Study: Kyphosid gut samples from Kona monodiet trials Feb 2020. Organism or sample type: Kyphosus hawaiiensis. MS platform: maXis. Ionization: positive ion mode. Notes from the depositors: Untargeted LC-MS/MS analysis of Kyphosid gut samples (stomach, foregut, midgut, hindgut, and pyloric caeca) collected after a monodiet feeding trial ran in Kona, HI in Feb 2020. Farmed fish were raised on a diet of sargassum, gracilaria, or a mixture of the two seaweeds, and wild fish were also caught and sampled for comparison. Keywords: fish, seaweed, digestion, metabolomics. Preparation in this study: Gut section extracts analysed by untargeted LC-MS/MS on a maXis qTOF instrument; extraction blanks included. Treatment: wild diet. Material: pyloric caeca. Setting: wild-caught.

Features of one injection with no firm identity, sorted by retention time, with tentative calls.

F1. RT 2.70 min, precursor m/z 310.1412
add_peak(84.079, 8)
add_peak(110.072, 6) (C5H8N3+)
add_peak(120.081, 100) (C8H10N+ loss of C6H10N2O5)
add_peak(121.085, 10)
add_peak(129.100, 6)
add_peak(136.063, 8)
add_peak(144.081, 18) (C10H10N+ loss of C4H10N2O5)
add_peak(162.091, 21) (C10H12NO+ loss of C4H8N2O4)
add_peak(166.088, 5)
add_peak(207.113, 41) (C11H15N2O2+ loss of C3H5NO3)
What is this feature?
[M+H]+ of C14H19N3O5; probably Ser-Phe-Gly, NC(CO)C(=O)NC(Cc1ccccc1)C(=O)NCC(=O)O or a near isomer. Likely class: Polypeptides.
Ranked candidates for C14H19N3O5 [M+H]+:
Ser-Phe-Gly, NC(CO)C(=O)NC(Cc1ccccc1)C(=O)NCC(=O)O: 74%
other: 26%

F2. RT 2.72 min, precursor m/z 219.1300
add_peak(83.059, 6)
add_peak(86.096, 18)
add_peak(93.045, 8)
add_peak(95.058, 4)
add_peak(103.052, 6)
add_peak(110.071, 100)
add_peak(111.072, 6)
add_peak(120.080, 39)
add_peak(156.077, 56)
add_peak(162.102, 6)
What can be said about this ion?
Possibly a dimer of the ion at 110.071.

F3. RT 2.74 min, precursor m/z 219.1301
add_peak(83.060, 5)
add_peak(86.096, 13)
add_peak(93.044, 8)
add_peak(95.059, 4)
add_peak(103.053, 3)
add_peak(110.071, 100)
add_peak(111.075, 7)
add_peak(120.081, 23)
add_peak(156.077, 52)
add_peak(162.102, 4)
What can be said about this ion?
Possibly a dimer of the ion at 110.071.

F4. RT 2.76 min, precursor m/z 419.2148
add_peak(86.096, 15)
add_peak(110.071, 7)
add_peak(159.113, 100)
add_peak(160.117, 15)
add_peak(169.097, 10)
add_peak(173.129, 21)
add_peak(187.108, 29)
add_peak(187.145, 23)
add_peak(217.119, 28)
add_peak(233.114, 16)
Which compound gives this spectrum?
Low-mass fragments fit 159.113 C7H15N2O2+, 86.096 C5H12N+. Tentative formulas, best first: C17H31N4O8+ (82% of fragment height).

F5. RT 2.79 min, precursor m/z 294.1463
add_peak(83.060, 4) (C4H7N2+)
add_peak(84.044, 20) (C4H6NO+)
add_peak(103.053, 4)
add_peak(110.070, 4)
add_peak(120.080, 100) (C8H10N+ loss of C6H10N2O4)
add_peak(121.084, 8)
add_peak(129.102, 4) (C6H13N2O+ loss of C8H7NO3)
add_peak(166.086, 16) (C9H12NO2+ loss of C5H8N2O2)
add_peak(186.093, 4)
add_peak(276.136, 5)
Which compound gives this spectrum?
[M+H]+ of C14H19N3O4; probably Gln-Phe, NC(=O)CCC(N)C(=O)NC(Cc1ccccc1)C(=O)O or a near isomer. Likely class: Carboxylic acids and derivatives.
Ranked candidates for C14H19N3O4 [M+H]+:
Gln-Phe, NC(=O)CCC(N)C(=O)NC(Cc1ccccc1)C(=O)O: 74%
other: 26%

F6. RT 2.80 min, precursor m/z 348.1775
add_peak(86.096, 20) (C5H12N+)
add_peak(102.055, 32) (C4H8NO2+)
add_peak(126.055, 62) (C6H8NO2+)
add_peak(132.102, 19) (C6H14NO2+)
add_peak(144.067, 20) (C9H8N2+•)
add_peak(154.052, 36) (C10H6N2+•)
add_peak(171.077, 40) (C7H11N2O3+ loss of C7H15NO4)
add_peak(189.087, 100) (C7H13N2O4+ loss of C7H13NO3)
add_peak(197.129, 24) (C10H17N2O2+ loss of C4H9NO5)
add_peak(217.083, 13) (C11H11N3O2+•)
What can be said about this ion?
Tentatively Ser-Glu-Ile, CCC(C)C(NC(=O)C(CCC(=O)O)NC(=O)C(N)CO)C(=O)O or a related isomer (C14H25N3O7, [M+H]+).
Ranked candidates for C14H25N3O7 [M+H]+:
Ser-Glu-Leu, CC(C)CC(NC(=O)C(CCC(=O)O)NC(=O)C(N)CO)C(=O)O: 12%
Ser-Glu-Ile, CCC(C)C(NC(=O)C(CCC(=O)O)NC(=O)C(N)CO)C(=O)O: 10%
other: 78%

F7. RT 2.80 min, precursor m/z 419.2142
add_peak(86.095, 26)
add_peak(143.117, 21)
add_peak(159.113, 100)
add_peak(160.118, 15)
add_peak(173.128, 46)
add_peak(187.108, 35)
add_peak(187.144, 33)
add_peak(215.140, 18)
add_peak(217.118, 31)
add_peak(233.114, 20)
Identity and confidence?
No confident match or formula.

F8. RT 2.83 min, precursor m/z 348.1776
add_peak(102.055, 33) (C4H8NO2+)
add_peak(126.055, 69) (C6H8NO2+)
add_peak(132.102, 25) (C6H14NO2+)
add_peak(144.065, 20) (C6H10NO3+)
add_peak(154.049, 54) (C7H8NO3+ loss of C7H18N2O4)
add_peak(171.077, 40)
add_peak(189.087, 100) (C7H13N2O4+ loss of C7H13NO3)
add_peak(197.128, 25) (C10H17N2O2+ loss of C4H9NO5)
add_peak(217.083, 19) (C11H11N3O2+•)
add_peak(243.136, 15)
Which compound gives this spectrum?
Tentatively Ser-Glu-Ile, CCC(C)C(NC(=O)C(CCC(=O)O)NC(=O)C(N)CO)C(=O)O or a related isomer (C14H25N3O7, [M+H]+).
Ranked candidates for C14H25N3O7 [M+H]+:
Ser-Glu-Leu, CC(C)CC(NC(=O)C(CCC(=O)O)NC(=O)C(N)CO)C(=O)O: 12%
Ser-Glu-Ile, CCC(C)C(NC(=O)C(CCC(=O)O)NC(=O)C(N)CO)C(=O)O: 10%
other: 78%

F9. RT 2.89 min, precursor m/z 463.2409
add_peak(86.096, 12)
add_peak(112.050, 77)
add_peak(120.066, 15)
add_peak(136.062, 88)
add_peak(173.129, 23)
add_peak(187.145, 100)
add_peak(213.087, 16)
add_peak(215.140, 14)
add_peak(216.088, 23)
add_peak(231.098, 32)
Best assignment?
Low-mass fragments fit 120.066 C4H10NO3+, 86.096 C5H12N+.

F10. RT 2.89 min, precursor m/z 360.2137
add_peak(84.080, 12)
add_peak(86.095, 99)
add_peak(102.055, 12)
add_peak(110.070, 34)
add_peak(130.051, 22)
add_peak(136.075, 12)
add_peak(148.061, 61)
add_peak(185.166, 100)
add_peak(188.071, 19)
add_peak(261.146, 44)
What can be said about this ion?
Low-mass fragments fit 102.055 C4H8NO2+, 86.095 C5H12N+.

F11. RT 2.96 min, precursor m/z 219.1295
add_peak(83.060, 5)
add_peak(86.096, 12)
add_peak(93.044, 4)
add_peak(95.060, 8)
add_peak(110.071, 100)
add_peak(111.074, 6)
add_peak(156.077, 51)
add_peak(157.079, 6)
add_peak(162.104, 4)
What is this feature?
Possibly a dimer of the ion at 110.071.

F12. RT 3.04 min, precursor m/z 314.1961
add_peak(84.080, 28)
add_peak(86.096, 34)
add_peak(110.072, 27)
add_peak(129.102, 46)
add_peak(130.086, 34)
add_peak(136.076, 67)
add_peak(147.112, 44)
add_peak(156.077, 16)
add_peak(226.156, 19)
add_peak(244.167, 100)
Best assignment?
Low-mass fragments fit 147.112 C6H15N2O2+, 136.076 C8H10NO+, 86.096 C5H12N+, 84.080 C5H10N+.

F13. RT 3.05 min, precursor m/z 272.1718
add_peak(84.044, 23) (C4H6NO+ loss of C7H16N4O2)
add_peak(84.080, 30) (C5H10N+ loss of C6H12N4O3)
add_peak(86.096, 26) (C5H12N+ loss of C6H10N4O3)
add_peak(110.071, 60) (C5H8N3+ loss of C6H14N2O3)
add_peak(116.071, 21) (C5H10NO2+ loss of C6H12N4O)
add_peak(129.102, 30) (C6H13N2O+ loss of C5H9N3O2)
add_peak(144.066, 100) (C6H10NO3+ loss of C5H12N4)
add_peak(156.078, 20)
add_peak(161.092, 25) (C6H13N2O3+ loss of C5H9N3)
add_peak(175.120, 51)
Which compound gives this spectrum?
Ion formula probably C11H22N5O3+.

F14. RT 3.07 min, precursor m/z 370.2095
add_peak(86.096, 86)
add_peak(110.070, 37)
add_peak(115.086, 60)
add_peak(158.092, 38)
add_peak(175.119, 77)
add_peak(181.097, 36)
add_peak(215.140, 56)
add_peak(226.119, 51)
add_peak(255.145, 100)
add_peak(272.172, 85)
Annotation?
Low-mass fragments fit 115.086 C5H11N2O+, 110.070 C5H8N3+, 86.096 C5H12N+. Tentative formulas, best first: C16H28N5O5+ (94% of fragment height).

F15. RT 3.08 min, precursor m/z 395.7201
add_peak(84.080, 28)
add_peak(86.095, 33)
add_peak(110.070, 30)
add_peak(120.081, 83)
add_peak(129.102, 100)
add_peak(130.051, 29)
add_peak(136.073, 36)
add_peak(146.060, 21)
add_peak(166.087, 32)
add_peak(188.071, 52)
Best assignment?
Low-mass fragments fit 166.087 C9H12NO2+, 129.102 C6H13N2O+, 120.081 C8H10N+, 110.070 C5H8N3+, 86.095 C5H12N+, 84.080 C5H10N+.

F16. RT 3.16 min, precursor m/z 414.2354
add_peak(86.095, 7) (C5H12N+)
add_peak(110.071, 8) (C5H8N3+)
add_peak(116.070, 7) (C5H10NO2+)
add_peak(129.065, 15) (C5H9N2O2+)
add_peak(129.103, 15) (C6H13N2O+)
add_peak(143.118, 7) (C7H15N2O+)
add_peak(155.082, 6) (C7H11N2O2+)
add_peak(215.140, 100) (C10H19N2O3+ loss of C8H13N3O3)
add_peak(216.142, 13)
add_peak(229.156, 8) (C11H21N2O3+ loss of C7H11N3O3)
Annotation?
C18H32N5O6+; most likely C18H31N5O6 as [M+H]+. No structure assigned.
Ranked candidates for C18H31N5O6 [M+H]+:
CC(NC(=O)C(N)CCC(N)=O)C(=O)N1CCCC1C(=O)NC(C(=O)O)C(C)C (in silico): 8%
CC(N)C(=O)NC(CCC(N)=O)C(=O)N1CCCC1C(=O)NC(C(=O)O)C(C)C (in silico): 6%
other: 86%

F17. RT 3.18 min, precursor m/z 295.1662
add_peak(84.044, 7) (C4H6NO+)
add_peak(84.080, 7) (C5H10N+)
add_peak(86.096, 54) (C5H12N+)
add_peak(110.071, 6)
add_peak(120.080, 27) (C8H10N+ loss of C7H13NO4)
add_peak(123.044, 7) (C7H7O2+ loss of C8H16N2O2)
add_peak(129.102, 13) (C6H13N2O+ loss of C9H10O3)
add_peak(136.062, 100) (C7H8N2O+•)
add_peak(164.093, 16) (C9H12N2O+•)
add_peak(165.055, 15)
Identity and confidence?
Tentatively H-Leu-Tyr-OH, CC(C)CC(N)C(=O)NC(Cc1ccc(O)cc1)C(=O)O or a related isomer (C15H22N2O4, [M+H]+). Likely class: Carboxylic acids and derivatives.
Ranked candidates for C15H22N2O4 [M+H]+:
H-Leu-Tyr-OH, CC(C)CC(N)C(=O)NC(Cc1ccc(O)cc1)C(=O)O: 10%
Ile-Tyr, CCC(C)C(N)C(=O)NC(Cc1ccc(O)cc1)C(=O)O: 4%
other: 86%

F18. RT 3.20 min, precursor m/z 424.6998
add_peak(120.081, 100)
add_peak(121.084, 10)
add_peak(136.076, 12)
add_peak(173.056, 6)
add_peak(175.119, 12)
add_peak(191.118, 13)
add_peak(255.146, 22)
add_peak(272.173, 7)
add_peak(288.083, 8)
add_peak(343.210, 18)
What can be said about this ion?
Low-mass fragments fit 136.076 C8H10NO+, 120.081 C8H10N+.

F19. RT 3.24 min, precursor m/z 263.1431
add_peak(84.080, 11) (C5H10N+ loss of C6H13NO3S)
add_peak(86.096, 100) (C5H12N+ loss of C6H11NO3S)
add_peak(104.053, 21) (C4H10NS+ loss of C7H13NO3)
add_peak(110.071, 11)
add_peak(120.080, 24) (C8H10N+ loss of C3H13NO3S)
add_peak(129.103, 10) (C6H13N2O+ loss of C5H10O2S)
add_peak(130.050, 8) (C5H8NO3+ loss of C6H15NS)
add_peak(133.032, 24) (C5H9O2S+ loss of C6H14N2O)
add_peak(136.076, 10) (C8H10NO+ loss of C3H13NO2S)
add_peak(150.059, 31) (C5H12NO2S+ loss of C6H11NO)
Best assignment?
Ion formula probably C11H23N2O3S+. This spectrum alone may not be enough to confirm it.
Ranked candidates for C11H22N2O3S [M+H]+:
Leu-met, CSCCC(NC(=O)C(N)CC(C)C)C(=O)O: 11%
H-Ile-Met-OH, CCC(C)C(N)C(=O)NC(CCSC)C(=O)O: 4%
other: 85%

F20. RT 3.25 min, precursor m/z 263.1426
add_peak(84.044, 8) (C4H6NO+ loss of C7H17NO2S)
add_peak(84.081, 14) (C5H10N+ loss of C6H13NO3S)
add_peak(86.096, 100) (C5H12N+ loss of C6H11NO3S)
add_peak(104.052, 18) (C4H10NS+ loss of C7H13NO3)
add_peak(110.071, 12)
add_peak(120.080, 21) (C8H10N+ loss of C3H13NO3S)
add_peak(129.103, 10) (C6H13N2O+ loss of C5H10O2S)
add_peak(133.032, 27) (C5H9O2S+ loss of C6H14N2O)
add_peak(150.059, 21)
add_peak(169.133, 6) (C9H17N2O+ loss of C2H6O2S)
Annotation?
Ion formula probably C11H23N2O3S+. This spectrum alone may not be enough to confirm it.
Ranked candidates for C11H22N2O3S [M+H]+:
Leu-met, CSCCC(NC(=O)C(N)CC(C)C)C(=O)O: 9%
H-Ile-Met-OH, CCC(C)C(N)C(=O)NC(CCSC)C(=O)O: 3%
other: 88%

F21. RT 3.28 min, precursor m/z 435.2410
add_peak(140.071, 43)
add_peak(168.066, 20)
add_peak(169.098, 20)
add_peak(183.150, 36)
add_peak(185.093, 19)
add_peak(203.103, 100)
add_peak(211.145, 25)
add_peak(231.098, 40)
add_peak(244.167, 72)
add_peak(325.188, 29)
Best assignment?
Reads as magnesium adduct ion (MgC15H38N3O8Na+).

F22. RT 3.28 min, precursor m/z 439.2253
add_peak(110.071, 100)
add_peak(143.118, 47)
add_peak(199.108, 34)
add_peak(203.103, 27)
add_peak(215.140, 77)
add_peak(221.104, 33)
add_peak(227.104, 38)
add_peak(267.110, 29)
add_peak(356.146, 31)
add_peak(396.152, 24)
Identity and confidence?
Low-mass fragments fit 143.118 C7H15N2O+.

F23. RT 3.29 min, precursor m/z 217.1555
add_peak(82.065, 20) (C5H8N+ loss of C5H13NO3)
add_peak(86.096, 100) (C5H12N+ loss of C5H9NO3)
add_peak(91.054, 13) (C7H7+ loss of C3H14N2O3)
add_peak(97.064, 15) (C6H9O+ loss of C4H12N2O2)
add_peak(108.080, 14) (C7H10N+ loss of C3H11NO3)
add_peak(110.071, 72)
add_peak(120.081, 16) (C8H10N+ loss of C2H11NO3)
add_peak(123.079, 13)
add_peak(130.066, 22)
add_peak(200.144, 13)
What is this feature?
C10H21N2O3+; most likely C10H20N2O3 as [M+H]+. No structure assigned. Likely class: Carboxylic acids and derivatives. This scan alone may not settle the call.

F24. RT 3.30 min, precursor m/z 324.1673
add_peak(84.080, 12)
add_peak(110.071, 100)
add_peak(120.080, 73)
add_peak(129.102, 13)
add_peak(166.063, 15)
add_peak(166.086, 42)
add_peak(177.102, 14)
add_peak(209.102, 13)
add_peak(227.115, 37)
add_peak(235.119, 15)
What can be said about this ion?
Low-mass fragments fit 129.102 C6H13N2O+, 120.080 C8H10N+. Tentative formulas, best first: C14H22N5O4+ (92% of fragment height).

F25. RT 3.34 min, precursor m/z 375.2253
add_peak(86.096, 53) (C5H12N+)
add_peak(116.070, 13) (C5H10NO2+)
add_peak(120.080, 9) (C8H10N+)
add_peak(136.075, 41) (C8H10NO+)
add_peak(148.061, 15) (C5H10NO4+)
add_peak(173.129, 100) (C8H17N2O2+)
add_peak(174.131, 10)
add_peak(175.108, 15) (C7H15N2O3+)
add_peak(199.181, 14)
add_peak(201.123, 12) (C9H17N2O3+ loss of C7H14N2O3)
Identity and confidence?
C16H31N4O6+; most likely C16H30N4O6 as [M+H]+. No structure assigned. This scan alone may not settle the call.

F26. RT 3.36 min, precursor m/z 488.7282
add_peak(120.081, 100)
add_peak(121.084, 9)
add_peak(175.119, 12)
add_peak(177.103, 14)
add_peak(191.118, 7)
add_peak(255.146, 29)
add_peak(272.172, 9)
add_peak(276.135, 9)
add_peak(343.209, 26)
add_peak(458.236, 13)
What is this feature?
Low-mass fragments fit 120.081 C8H10N+.

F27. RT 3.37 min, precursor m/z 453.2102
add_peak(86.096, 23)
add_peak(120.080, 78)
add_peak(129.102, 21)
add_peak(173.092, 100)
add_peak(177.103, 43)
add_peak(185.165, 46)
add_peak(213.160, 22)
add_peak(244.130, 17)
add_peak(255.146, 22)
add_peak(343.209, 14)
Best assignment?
Neutral losses: C12H20O10 to 129.102. Low-mass fragments fit 129.102 C6H13N2O+, 120.080 C8H10N+, 86.096 C5H12N+.

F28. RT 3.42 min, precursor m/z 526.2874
add_peak(86.096, 7) (C5H12N+)
add_peak(120.080, 5) (C8H10N+)
add_peak(136.075, 8) (C8H10NO+)
add_peak(141.102, 5) (C7H13N2O+)
add_peak(185.129, 6) (C9H17N2O2+)
add_peak(245.114, 100) (C10H17N2O5+)
add_peak(246.117, 13)
add_peak(314.173, 6)
add_peak(342.166, 89) (C15H24N3O6+ loss of C9H16N2O2)
add_peak(343.169, 15)
What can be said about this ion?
C24H40N5O8+; most likely C24H39N5O8 as [M+H]+. No structure assigned.
Ranked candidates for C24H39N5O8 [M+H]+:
CCC(C)C(N)C(=O)NC(C)C(=O)N1CCCC1C(=O)N1CCCC1C(=O)NC(CCC(=O)O)C(=O)O: 21%
CCC(C)C(NC(=O)C(C)N)C(=O)N1CCCC1C(=O)N1CCCC1C(=O)NC(CCC(=O)O)C(=O)O (in silico): 4%
CC(C)CC(NC(=O)C(C)N)C(=O)N1CCCC1C(=O)N1CCCC1C(=O)NC(CCC(=O)O)C(=O)O (in silico): 4%
other: 71%

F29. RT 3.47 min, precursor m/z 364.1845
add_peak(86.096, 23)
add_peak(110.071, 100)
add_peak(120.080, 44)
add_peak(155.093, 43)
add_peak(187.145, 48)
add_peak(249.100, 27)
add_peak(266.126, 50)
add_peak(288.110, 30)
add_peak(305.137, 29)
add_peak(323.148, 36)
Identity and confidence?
Low-mass fragments fit 120.080 C8H10N+, 86.096 C5H12N+.

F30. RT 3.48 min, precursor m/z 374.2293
add_peak(86.096, 100) (C5H12N+)
add_peak(110.070, 42) (C5H8N3+)
add_peak(129.103, 54) (C6H13N2O+)
add_peak(136.075, 67) (C8H10NO+)
add_peak(141.102, 41) (C7H13N2O+)
add_peak(155.118, 36) (C8H15N2O+)
add_peak(183.114, 25)
add_peak(188.072, 22)
add_peak(199.181, 45) (C11H23N2O+ loss of C6H9NO5)
add_peak(200.140, 45) (C9H18N3O2+ loss of C8H14O4)
What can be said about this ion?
Ion formula probably C17H32N3O6+. This scan alone may not settle the call.
Ranked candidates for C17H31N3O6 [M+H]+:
Ile-Ile-Glu, CCC(C)C(N)C(=O)NC(C(=O)NC(CCC(=O)O)C(=O)O)C(C)CC: 13%
Leu-Leu-Glu, CC(C)CC(N)C(=O)NC(CC(C)C)C(=O)NC(CCC(=O)O)C(=O)O: 11%
Ile-Leu-Glu, CCC(C)C(N)C(=O)NC(CC(C)C)C(=O)NC(CCC(=O)O)C(=O)O: 6%
Leu-Ile-Glu, CCC(C)C(NC(=O)C(N)CC(C)C)C(=O)NC(CCC(=O)O)C(=O)O: 4%
other: 66%

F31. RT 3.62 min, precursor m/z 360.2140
add_peak(84.044, 18) (C4H6NO+)
add_peak(86.096, 100) (C5H12N+)
add_peak(102.055, 22) (C4H8NO2+)
add_peak(110.071, 22) (C5H8N3+)
add_peak(118.086, 30) (C5H12NO2+)
add_peak(129.102, 15) (C6H13N2O+)
add_peak(157.134, 15) (C8H17N2O+)
add_peak(183.114, 79)
add_peak(215.139, 47) (C10H19N2O3+ loss of C6H11NO3)
add_peak(229.119, 68) (C10H17N2O4+ loss of C6H13NO2)
Which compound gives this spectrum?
C16H30N3O6+; most likely C16H29N3O6 as [M+H]+. No structure assigned.

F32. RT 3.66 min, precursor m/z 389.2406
add_peak(86.096, 27) (C5H12N+)
add_peak(120.081, 15) (C8H10N+)
add_peak(128.107, 7) (C7H14NO+)
add_peak(136.076, 9) (C8H10NO+)
add_peak(143.118, 9) (C7H15N2O+)
add_peak(173.129, 100) (C8H17N2O2+)
add_peak(177.102, 11) (C10H13N2O+)
add_peak(187.145, 9) (C9H19N2O2+)
add_peak(189.124, 11) (C8H17N2O3+)
add_peak(201.124, 15) (C9H17N2O3+ loss of C8H16N2O3)
What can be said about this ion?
C17H33N4O6+; most likely C17H32N4O6 as [M+H]+. No structure assigned. Likely class: Polypeptides.
Ranked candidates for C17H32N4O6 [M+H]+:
CC(C)CC(NC(=O)C(N)CO)C(=O)NC(CC(C)C)C(=O)NCC(=O)O (in silico): 12%
CCC(C)C(NC(=O)C(N)CO)C(=O)NC(CC(C)C)C(=O)NCC(=O)O (in silico): 3%
other: 85%

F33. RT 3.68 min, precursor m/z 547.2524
add_peak(86.096, 66) (C5H12N+)
add_peak(110.071, 100) (C5H8N3+)
add_peak(120.081, 35) (C8H10N+)
add_peak(143.118, 26) (C7H15N2O+)
add_peak(171.114, 26)
add_peak(197.129, 41) (C10H17N2O2+)
add_peak(201.124, 47)
add_peak(215.139, 93) (C10H19N2O3+)
add_peak(243.134, 31)
add_peak(303.147, 36)
Best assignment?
C25H35N6O8+; most likely C25H34N6O8 as [M+H]+. No structure assigned. Likely class: Polypeptides. This scan alone may not settle the call.

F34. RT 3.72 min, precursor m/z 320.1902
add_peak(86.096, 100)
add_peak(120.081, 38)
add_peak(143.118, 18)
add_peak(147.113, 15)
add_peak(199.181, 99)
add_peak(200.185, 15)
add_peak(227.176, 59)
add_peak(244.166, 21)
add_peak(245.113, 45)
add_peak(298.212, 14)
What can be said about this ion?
Low-mass fragments fit 120.081 C8H10N+, 86.096 C5H12N+.
